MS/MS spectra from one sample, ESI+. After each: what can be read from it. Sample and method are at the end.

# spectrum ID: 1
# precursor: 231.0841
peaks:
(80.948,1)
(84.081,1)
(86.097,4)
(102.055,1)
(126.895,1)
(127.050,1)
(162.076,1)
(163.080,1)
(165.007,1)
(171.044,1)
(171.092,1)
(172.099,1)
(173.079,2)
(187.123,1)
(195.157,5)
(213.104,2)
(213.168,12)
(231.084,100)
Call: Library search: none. No formula scored well. By mass alone: 171.092 C11H11N2+, 127.050 C5H7N2O2+, 102.055 C4H8NO2+, 84.081 C5H10N+. tR 40 s.

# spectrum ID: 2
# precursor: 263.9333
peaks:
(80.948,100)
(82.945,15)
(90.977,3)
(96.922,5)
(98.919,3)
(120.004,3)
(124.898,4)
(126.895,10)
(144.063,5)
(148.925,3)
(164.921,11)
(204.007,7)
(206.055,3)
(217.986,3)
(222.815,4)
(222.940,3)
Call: Reads as inorganic or metal-containing ion. tR 35 s.

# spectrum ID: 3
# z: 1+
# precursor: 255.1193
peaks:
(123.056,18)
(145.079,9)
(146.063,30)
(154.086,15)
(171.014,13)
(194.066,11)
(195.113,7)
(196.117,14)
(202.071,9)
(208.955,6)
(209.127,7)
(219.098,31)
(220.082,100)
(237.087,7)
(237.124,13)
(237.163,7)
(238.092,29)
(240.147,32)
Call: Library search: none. No formula scored well. Neutral losses: NH3 to 238.092, H2O + NH3 to 220.082. tR 37 s.

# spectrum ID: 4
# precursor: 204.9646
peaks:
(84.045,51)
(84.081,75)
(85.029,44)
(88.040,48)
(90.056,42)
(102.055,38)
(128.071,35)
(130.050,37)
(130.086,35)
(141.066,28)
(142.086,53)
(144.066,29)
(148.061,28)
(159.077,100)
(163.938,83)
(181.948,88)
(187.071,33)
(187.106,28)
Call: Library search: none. No formula scored well. tR 36 s.

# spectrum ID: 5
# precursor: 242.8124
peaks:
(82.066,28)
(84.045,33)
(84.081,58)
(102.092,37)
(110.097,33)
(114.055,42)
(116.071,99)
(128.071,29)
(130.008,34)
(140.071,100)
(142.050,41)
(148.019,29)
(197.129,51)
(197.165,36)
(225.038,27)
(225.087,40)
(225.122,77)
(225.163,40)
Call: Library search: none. No formula scored well. tR 37 s.

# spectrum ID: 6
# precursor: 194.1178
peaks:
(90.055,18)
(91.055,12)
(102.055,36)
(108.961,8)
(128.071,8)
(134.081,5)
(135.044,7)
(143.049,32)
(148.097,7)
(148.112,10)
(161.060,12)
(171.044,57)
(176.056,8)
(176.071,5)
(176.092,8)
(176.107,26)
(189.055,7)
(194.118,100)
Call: Ion C11H16NO2+, likely [M+H]+ of C11H15NO2; structure open. tR 38 s.

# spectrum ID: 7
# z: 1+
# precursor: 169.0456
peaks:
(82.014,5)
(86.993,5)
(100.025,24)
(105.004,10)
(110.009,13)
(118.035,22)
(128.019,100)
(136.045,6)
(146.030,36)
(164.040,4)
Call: Probably not a sample metabolite as such: magnesium adduct ion, MgC5H9N2O3+. tR 33 s.

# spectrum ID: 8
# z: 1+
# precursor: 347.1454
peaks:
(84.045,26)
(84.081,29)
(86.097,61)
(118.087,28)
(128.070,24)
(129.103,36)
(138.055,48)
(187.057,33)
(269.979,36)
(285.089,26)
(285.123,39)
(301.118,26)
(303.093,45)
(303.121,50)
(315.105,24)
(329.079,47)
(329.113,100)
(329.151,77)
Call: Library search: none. No formula scored well. By mass alone: 138.055 C7H8NO2+, 129.103 C6H13N2O+, 118.087 C5H12NO2+, 86.097 C5H12N+, 84.081 C5H10N+, 84.045 C4H6NO+. Often a marker: 86.097 (leucine or isoleucine immonium), 84.081 (lysine or pipecolate immonium), 84.045 (glutamate or glutamine fragment); isomers are possible. tR 38 s.

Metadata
Source given for the study: environmental samples
Instrument: Q Exactive
Depth (m): 15
Setting: nearshore
Extract: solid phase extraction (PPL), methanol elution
Method: C18 reverse phase, Q Exactive
Material: seawater dissolved organic matter
Data set: DOM samples from Aruba 2019
Tags: dissolved organic matter
Repository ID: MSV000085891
